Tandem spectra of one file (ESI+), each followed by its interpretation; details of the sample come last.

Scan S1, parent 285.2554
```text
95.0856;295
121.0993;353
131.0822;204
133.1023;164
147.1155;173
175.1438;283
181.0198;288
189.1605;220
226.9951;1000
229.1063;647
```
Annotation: Small ions: 147.1155 C11H15+, 95.0856 C7H11+. Retention time: 641 s.

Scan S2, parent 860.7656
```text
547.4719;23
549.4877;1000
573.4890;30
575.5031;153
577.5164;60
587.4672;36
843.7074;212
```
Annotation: C54H102NO6+; most likely C54H98O6 as [M+NH4]+. No structure assigned. Likely class: Glycerolipids. A better scan would help confirm this. Estimated probability 0.85. Retention time: 578 s.
Annotated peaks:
  549.4877: C35H65O4+
  575.5031: C37H67O4+
  577.5164: C37H69O4+

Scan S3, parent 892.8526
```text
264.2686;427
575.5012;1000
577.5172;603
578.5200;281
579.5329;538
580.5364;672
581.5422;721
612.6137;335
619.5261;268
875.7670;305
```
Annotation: No confident match or formula. Retention time: 609 s.

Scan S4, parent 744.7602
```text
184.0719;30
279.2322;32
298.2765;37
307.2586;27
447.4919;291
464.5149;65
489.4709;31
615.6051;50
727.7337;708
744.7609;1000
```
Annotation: C50H98NO2+; most likely C50H94O2 as [M+NH4]+. No structure assigned. Estimated probability 0.80. Retention time: 683 s.
Annotated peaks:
  279.2322: C18H31O2+
  447.4919: C32H63+
  615.6051: C42H79O2+
  727.7337: C50H95O2+
  744.7609: C50H98NO2+ (precursor)
Ranked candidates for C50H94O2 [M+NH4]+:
  dotriacontyl (9Z,12Z,15Z)-octadeca-9,12,15-trienoate, CCC=CCC=CCC=CCCCCCCCC(=O)OCCCCCCCCCCCCCCCCCCCCCCCCCCCCCCCC 28%
  CCC=CCC=CCC=CCCCCCCCC(=O)OCCCCCCCCCCCCCCCCCCCCCCCCCCCCC(C)CC 8%
  CCC=CCC=CCC=CCCCCCCCC(=O)OCCCCCCCCCCCCCCCCCCCCCCCCCCCCCC(C)C 7%
  something else 57%

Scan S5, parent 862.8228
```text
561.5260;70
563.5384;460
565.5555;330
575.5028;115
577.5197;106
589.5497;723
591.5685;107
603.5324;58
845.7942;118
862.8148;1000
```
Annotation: The ion is C55H108NO5+. Estimated probability 1.00. Retention time: 658 s.
Annotated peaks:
  561.5260: C37H69O3+
  563.5384: C37H71O3+
  565.5555: C37H73O3+
  577.5197: C37H69O4+
  591.5685: C39H75O3+
  845.7942: C55H105O5+
  862.8148: C55H108NO5+ (precursor)

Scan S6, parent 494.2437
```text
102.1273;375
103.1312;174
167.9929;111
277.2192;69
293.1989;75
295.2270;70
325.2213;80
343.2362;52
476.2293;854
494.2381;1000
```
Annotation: Losses from the precursor: H2O to 476.2293. Small ions: 102.1273 C6H16N+. Retention time: 678 s.

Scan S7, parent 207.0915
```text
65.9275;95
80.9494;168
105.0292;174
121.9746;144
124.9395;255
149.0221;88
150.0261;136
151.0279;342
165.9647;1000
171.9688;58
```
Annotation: Probably not a sample metabolite as such: calcium adduct ion, CaC8H18NONa+. Estimated probability 0.67. Retention time: 697 s.

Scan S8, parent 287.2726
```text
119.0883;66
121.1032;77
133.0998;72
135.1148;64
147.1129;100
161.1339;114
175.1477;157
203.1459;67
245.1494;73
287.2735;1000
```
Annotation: Tentative composition C21H35+. Retention time: 641 s.

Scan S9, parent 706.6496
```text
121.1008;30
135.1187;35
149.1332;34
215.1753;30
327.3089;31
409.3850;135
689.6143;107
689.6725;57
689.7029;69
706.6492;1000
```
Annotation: Tentative composition C48H84NO2+. Retention time: 595 s.

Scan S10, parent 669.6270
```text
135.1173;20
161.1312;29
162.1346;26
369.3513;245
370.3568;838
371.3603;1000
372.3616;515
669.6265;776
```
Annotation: Formula candidates: C44H81N2O2+ 0.16. Retention time: 642 s.

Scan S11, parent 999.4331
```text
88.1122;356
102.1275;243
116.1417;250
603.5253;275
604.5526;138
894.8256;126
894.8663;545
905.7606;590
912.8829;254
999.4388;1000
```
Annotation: Small ions: 102.1275 C6H16N+, 88.1122 C5H14N+. Retention time: 627 s.

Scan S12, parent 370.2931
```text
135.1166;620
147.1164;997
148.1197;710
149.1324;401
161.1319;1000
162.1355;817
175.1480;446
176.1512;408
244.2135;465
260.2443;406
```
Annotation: Small ions: 161.1319 C12H17+, 149.1324 C11H17+, 147.1164 C11H15+, 135.1166 C10H15+. Retention time: 638 s.

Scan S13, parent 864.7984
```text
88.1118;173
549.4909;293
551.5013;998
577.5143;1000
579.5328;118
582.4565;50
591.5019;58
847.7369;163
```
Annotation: Tentative composition C54H106NO6+. Likely class: Glycerolipids. A better scan would help confirm this. Estimated probability 0.90. Retention time: 606 s.
Annotated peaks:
  551.5013: C35H67O4+
  577.5143: C37H69O4+
  579.5328: C37H71O4+

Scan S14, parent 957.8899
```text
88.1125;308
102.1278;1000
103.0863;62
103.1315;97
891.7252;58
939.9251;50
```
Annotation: Small ions: 103.0863 C4H11N2O+, 102.1278 C6H16N+, 88.1125 C5H14N+. Retention time: 615 s.

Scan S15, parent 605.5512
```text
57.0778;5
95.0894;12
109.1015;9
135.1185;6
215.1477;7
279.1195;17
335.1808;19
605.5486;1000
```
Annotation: Tentative composition C39H73O4+. Retention time: 662 s.

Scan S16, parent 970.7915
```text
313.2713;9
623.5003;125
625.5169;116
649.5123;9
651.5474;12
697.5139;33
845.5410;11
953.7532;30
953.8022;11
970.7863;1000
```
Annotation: Tentative composition C61H105NNaO6+. Another ion of the same compound would help confirm this. Estimated probability 0.65. Retention time: 607 s.
Annotated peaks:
  313.2713: C19H37O3+
  649.5123: C41H70NaO4+
  651.5474: C45H72NaO+
  697.5139: C45H70NaO4+
  953.7532: C61H102NaO6+
  970.7863: C61H105NNaO6+ (precursor)

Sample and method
Study design: Plasma from patients in an intensive weight management clinic was profiled by untargeted metabolomics. Patients differed in glycemic status (normoglycemic, pre-diabetic, diabetic) and in the presence of neuropathy. The design supports comparing these groups.
Sample metadata: method: reversed-phase LC-MS QTOF positive mode; run type: pooled QC
Dataset: Metabolomics Workbench ST000744 - GNPS - Metabolomics of intensive weight management clinic (IWMC) weight loss
